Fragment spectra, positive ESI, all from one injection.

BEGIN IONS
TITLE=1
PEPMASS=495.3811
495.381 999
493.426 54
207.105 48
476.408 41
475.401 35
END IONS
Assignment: Ion formula C31H52NaO3+; adduct and structure open. Another ion of the same compound would help confirm this. Eluted at 10.2 min.

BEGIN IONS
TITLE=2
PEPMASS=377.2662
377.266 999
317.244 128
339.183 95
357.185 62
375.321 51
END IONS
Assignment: Tentative composition C21H38NaO4+. Eluted at 10.2 min.

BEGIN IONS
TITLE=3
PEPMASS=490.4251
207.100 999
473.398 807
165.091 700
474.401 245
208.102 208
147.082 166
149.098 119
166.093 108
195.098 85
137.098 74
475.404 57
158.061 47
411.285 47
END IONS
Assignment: Tentatively alpha-TOCHOPHERYL ACETATE, CC(=O)Oc1c(C)c(C)c2c(c1C)CCC(C)(CCCC(C)CCCC(C)CCCC(C)C)O2 or a related isomer (C31H52O3, [M+NH4]+). Another ion of the same compound would help confirm this. (p = 0.54). Eluted at 10.3 min.
Assigned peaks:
  165.091 C10H13O2+
  207.100 C12H15O3+
  473.398 C31H53O3+

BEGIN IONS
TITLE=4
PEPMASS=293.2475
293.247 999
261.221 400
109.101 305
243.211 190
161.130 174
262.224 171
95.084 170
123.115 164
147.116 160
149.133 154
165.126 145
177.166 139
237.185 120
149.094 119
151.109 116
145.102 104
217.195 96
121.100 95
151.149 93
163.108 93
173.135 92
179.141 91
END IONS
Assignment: Ion formula C19H33O2+; adduct and structure open. A better scan would help confirm this. Eluted at 10.4 min.

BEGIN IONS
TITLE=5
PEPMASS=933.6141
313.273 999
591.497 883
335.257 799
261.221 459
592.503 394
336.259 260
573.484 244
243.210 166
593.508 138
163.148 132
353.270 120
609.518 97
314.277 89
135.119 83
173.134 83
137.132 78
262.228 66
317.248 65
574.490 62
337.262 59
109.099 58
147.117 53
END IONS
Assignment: By mass alone: 163.148 C12H19+, 147.117 C11H15+, 137.132 C10H17+. Eluted at 10.4 min.

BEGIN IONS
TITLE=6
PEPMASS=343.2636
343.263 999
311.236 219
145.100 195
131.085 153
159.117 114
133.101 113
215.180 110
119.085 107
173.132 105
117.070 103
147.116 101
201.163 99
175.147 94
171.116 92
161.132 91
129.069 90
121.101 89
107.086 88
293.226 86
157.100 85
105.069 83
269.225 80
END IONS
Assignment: A weak lead: FA 22:6 methyl ester, C23H34O2, [M+H]+. (p = 0.67). Eluted at 10.5 min.
Assigned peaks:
  105.069 C8H9+
  107.086 C8H11+
  117.070 C9H9+
  119.085 C9H11+
  121.101 C9H13+
  129.069 C10H9+
  131.085 C10H11+
  133.101 C10H13+
  145.100 C11H13+
  147.116 C11H15+
  157.100 C12H13+
  159.117 C12H15+
  161.132 C12H17+
  171.116 C13H15+
  173.132 C13H17+
  201.163 C15H21+
  215.180 C16H23+
  269.225 C20H29+
  293.226 C22H29+
  311.236 C22H31O+
  343.263 precursor

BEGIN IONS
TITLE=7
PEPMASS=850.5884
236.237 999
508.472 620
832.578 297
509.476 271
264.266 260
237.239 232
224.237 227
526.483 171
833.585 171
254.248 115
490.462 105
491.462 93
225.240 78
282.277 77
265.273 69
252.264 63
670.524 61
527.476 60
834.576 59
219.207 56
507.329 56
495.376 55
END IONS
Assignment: A weak lead: Hex2Cer 32:1;O3, C44H83NO14, [M+H]+. (p = 0.86). Eluted at 10.5 min.
Assigned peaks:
  224.237 C15H30N+
  236.237 C16H30N+
  254.248 C16H32NO+
  490.462 C32H60NO2+
  508.472 C32H62NO3+
  526.483 C32H64NO4+
  670.524 C38H72NO8+
  832.578 C44H82NO13+
  833.585 C44H83NO13+•

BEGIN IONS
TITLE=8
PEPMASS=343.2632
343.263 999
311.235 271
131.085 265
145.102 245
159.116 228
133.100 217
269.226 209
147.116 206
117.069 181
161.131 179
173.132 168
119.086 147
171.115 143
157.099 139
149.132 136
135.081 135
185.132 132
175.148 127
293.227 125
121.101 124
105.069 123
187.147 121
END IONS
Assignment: A weak lead: FA 22:6 methyl ester, C23H34O2, [M+H]+. (p = 0.67). Eluted at 10.5 min.
Assigned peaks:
  105.069 C8H9+
  117.069 C9H9+
  119.086 C9H11+
  121.101 C9H13+
  131.085 C10H11+
  133.100 C10H13+
  135.081 C9H11O+
  145.102 C11H13+
  147.116 C11H15+
  149.132 C11H17+
  159.116 C12H15+
  161.131 C12H17+
  173.132 C13H17+
  175.148 C13H19+
  185.132 C14H17+
  187.147 C14H19+
  269.226 C20H29+
  293.227 C22H29+
  311.235 C22H31O+
  343.263 precursor

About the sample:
Organism: Homo sapiens
MS platform: maXis
Study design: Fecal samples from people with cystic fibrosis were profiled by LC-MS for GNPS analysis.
Clinical group: cystic fibrosis
Material: feces
Project: CF Fecal study
Repository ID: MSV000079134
